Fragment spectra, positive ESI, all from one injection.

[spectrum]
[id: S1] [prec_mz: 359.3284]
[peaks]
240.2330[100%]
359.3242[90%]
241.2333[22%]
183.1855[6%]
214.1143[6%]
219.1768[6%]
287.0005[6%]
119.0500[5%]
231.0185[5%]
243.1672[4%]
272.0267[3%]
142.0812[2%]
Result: Tentatively CCCCCCCCCCCC(=O)NCCC[N+](C)(C)CC(O)CO or a related isomer (C20H43N2O3, [M]+). A better scan would help confirm this. It comes off at 274 s.
Peak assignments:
  119.0500: C8H7O+
  183.1855: C11H23N2+
  240.2330: C15H30NO+
  359.3242: C20H43N2O3+ (precursor)
Ranked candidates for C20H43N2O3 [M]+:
  63% CCCCCCCCCCCC(=O)NCCC[N+](C)(C)CC(O)CO
  37% not listed

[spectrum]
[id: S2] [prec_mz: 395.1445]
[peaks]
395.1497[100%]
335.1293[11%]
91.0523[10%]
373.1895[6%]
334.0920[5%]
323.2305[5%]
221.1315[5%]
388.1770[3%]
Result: Tentative composition C21H24NaO6+. A better scan would help confirm this. It comes off at 297 s.
Peak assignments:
  335.1293: C21H19O4+ loss of H5NaO2
  395.1497: C21H24NaO6+ (precursor)

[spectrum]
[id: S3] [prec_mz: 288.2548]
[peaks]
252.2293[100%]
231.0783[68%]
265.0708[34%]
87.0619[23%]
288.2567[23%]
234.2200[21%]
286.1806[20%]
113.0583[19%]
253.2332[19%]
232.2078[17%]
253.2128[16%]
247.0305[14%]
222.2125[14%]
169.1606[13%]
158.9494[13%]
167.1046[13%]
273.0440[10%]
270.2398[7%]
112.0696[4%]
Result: Ion formula C16H34NO3+; adduct and structure open. A better scan would help confirm this. Some main peaks are unassigned, so the spectrum may be mixed. It comes off at 263 s.

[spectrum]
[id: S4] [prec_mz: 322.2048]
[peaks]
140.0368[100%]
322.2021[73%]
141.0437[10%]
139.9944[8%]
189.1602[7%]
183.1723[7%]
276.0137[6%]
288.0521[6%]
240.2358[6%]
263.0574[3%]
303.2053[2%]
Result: Likely formula C15H31NO4S ([M+H]+, ion C15H32NO4S+). Class: Fatty Acyls. A better scan would help confirm this. It comes off at 297 s.
Peak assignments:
  140.0368: C3H10NO3S+
  322.2021: C15H32NO4S+ (precursor)
Ranked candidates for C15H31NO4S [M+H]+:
  46% 2-[dodecanoyl(methyl)amino]ethanesulfonic acid, CCCCCCCCCCCC(=O)N(C)CCS(=O)(=O)O
  54% not listed

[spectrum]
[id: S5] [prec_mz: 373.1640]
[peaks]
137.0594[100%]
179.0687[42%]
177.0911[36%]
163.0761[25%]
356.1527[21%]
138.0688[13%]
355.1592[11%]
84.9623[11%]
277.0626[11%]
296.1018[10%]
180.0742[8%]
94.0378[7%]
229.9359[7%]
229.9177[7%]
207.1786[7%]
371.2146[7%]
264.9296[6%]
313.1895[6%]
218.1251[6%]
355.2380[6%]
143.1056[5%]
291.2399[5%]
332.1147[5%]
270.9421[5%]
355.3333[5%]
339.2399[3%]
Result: Tentatively Tetrahydrocurcumin, COc1cc(CCC(=O)CC(=O)CCc2ccc(O)c(OC)c2)ccc1O or a related isomer (C21H24O6, [M+H]+). This ion alone may not settle the call. It comes off at 295 s.
Peak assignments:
  137.0594: C8H9O2+
  143.1056: C8H15O2+
  163.0761: C10H11O2+
  177.0911: C11H13O2+
  179.0687: C10H11O3+
  296.1018: C18H16O4+•

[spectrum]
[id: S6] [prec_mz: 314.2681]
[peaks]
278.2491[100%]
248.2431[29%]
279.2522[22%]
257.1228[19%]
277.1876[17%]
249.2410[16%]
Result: Likely formula C18H35NO3 ([M+H]+, ion C18H36NO3+). It comes off at 276 s.

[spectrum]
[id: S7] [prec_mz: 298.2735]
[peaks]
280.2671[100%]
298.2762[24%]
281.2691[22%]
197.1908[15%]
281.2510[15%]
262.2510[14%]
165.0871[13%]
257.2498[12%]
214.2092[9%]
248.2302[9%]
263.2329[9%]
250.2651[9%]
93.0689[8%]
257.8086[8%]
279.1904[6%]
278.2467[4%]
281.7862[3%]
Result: Ion formula C18H36NO2+; adduct and structure open. It comes off at 295 s.

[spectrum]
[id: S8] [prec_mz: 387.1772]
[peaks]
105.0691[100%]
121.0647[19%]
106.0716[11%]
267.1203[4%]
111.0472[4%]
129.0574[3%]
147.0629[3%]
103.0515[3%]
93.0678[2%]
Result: Tentatively Cc1ccc(C2OC3COC(c4ccc(C)cc4)OC3C(C(O)CO)O2)cc1 (C22H26O6, [M+H]+). It comes off at 291 s.
Peak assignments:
  105.0691: C8H9+
  121.0647: C8H9O+
Ranked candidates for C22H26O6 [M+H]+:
  51% Cc1ccc(C2OC3COC(c4ccc(C)cc4)OC3C(C(O)CO)O2)cc1
  5% Cc1ccc(C2OCC(C3OC(c4ccc(C)cc4)OC3C(O)CO)O2)cc1
  4% Cc1ccc(C2OCC(C(O)C(O)C3COC(c4ccc(C)cc4)O3)O2)cc1
  40% not listed

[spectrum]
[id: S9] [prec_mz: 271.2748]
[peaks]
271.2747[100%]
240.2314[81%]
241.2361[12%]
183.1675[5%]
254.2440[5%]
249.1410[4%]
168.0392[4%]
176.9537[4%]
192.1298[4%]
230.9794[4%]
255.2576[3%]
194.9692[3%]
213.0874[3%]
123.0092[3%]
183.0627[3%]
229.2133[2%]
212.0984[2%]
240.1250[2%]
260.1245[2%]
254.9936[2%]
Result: Tentatively putrescine-C12:0, CCCCCCCCCCCC(=O)NCCCCN or a related isomer (C16H34N2O, [M+H]+). A better scan would help confirm this. It comes off at 282 s.
Peak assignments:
  240.2314: C15H30NO+ loss of CH5N
  271.2747: C16H35N2O+ (precursor)

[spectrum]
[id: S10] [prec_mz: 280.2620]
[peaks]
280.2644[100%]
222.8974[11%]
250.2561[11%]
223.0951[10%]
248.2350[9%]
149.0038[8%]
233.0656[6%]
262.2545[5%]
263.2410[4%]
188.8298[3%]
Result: Tentative composition C18H34NO+. A better scan would help confirm this. It comes off at 294 s.

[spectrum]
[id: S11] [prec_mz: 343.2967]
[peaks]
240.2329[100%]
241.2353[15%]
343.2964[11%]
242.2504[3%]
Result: Tentative composition C19H39N2O3+. It comes off at 285 s.
Peak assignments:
  240.2329: C15H30NO+
  343.2964: C19H39N2O3+ (precursor)

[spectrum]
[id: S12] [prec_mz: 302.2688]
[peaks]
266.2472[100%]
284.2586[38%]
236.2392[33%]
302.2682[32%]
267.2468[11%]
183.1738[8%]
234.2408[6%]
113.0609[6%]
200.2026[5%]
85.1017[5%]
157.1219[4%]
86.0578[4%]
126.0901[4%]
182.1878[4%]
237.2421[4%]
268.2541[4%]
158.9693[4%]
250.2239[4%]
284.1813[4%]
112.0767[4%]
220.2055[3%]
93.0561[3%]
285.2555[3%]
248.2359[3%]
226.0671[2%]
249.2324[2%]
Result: Ion formula C17H36NO3+; adduct and structure open. A better scan would help confirm this. It comes off at 279 s.
Peak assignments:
  85.1017: C6H13+
  126.0901: C7H12NO+
  157.1219: C9H17O2+
  183.1738: C12H23O+
  266.2472: C17H32NO+ loss of 2 H2O
  284.2586: C17H34NO2+ loss of H2O
  302.2682: C17H36NO3+ (precursor)
Ranked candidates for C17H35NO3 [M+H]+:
  12% 2-dodecyl-5-(hydroxymethyl)pyrrolidine-3,4-diol, CCCCCCCCCCCCC1NC(CO)C(O)C1O
  7% 2-(hydroxymethyl)-6-undecylpiperidine-3,4-diol, CCCCCCCCCCCC1CC(O)C(O)C(CO)N1
  6% 2-(1-hydroxytridecyl)pyrrolidine-3,4-diol, CCCCCCCCCCCCC(O)C1NCC(O)C1O
  75% not listed

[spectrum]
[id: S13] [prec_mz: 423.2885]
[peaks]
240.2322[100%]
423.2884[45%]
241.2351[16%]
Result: [M+H]+ of C20H42N2O5S; probably CCCCCCCCCCCC(=O)NCCC[N+](C)(C)CC(O)CS(=O)(=O)[O-] or a near isomer. Class: Fatty Acyls. It comes off at 282 s.
Peak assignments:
  240.2322: C15H30NO+
  423.2884: C20H43N2O5S+ (precursor)
Ranked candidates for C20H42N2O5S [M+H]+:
  77% CCCCCCCCCCCC(=O)NCCC[N+](C)(C)CC(O)CS(=O)(=O)[O-]
  23% not listed

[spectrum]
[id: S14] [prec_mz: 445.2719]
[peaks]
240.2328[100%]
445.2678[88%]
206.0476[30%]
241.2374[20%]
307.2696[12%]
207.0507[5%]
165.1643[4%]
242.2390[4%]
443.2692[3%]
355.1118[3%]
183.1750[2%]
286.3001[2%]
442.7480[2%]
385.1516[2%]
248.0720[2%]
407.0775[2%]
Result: [M+Na]+ of C20H42N2O5S; probably CCCCCCCCCCCC(=O)NCCC[N+](C)(C)CC(O)CS(=O)(=O)[O-] or a near isomer. Class: Fatty Acyls. This ion alone may not settle the call. It comes off at 281 s.
Peak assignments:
  165.1643: C12H21+
  206.0476: C7H12NO4S+
  240.2328: C15H30NO+
  307.2696: C17H36N2NaO+
  445.2678: C20H42N2NaO5S+ (precursor)

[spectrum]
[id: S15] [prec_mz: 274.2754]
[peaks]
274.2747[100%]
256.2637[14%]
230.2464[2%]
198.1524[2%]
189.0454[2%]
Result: Tentative composition C16H36NO2+. It comes off at 286 s.
Peak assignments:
  230.2464: C14H32NO+ loss of C2H4O
  256.2637: C16H34NO+ loss of H2O
  274.2747: C16H36NO2+ (precursor)

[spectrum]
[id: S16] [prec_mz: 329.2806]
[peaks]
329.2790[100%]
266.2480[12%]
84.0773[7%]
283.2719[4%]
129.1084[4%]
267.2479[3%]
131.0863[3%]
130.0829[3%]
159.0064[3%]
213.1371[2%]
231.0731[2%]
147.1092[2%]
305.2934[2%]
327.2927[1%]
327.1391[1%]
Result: Ion formula C18H37N2O3+; adduct and structure open. A better scan would help confirm this. It comes off at 281 s.

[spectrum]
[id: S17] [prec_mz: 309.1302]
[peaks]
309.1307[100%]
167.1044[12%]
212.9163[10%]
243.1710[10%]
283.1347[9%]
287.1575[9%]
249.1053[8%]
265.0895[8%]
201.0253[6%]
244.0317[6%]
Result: Tentative composition C14H22NaO6+. This ion alone may not settle the call. It comes off at 279 s.

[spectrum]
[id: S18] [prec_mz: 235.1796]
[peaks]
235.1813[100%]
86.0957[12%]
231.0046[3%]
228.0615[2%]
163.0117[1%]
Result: Likely formula C14H22N2O ([M+H]+, ion C14H23N2O+). It comes off at 264 s.
Peak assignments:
  86.0957: C5H12N+
  235.1813: C14H23N2O+ (precursor)

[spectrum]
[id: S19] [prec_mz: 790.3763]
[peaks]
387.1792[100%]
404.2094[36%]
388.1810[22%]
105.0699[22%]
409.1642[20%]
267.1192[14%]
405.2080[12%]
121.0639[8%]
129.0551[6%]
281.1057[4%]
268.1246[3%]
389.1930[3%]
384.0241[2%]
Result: Tentative composition C44H56NO12+. This ion alone may not settle the call. It comes off at 291 s.
Peak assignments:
  105.0699: C8H9+
  121.0639: C8H9O+
  129.0551: C6H9O3+
  387.1792: C22H27O6+
  409.1642: C24H25O6+

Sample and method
Species: Homo sapiens
Acquired on: maXis
Preparation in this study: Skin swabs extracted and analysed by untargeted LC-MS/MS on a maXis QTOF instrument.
Clinical group: healthy
Material: skin swab
Title: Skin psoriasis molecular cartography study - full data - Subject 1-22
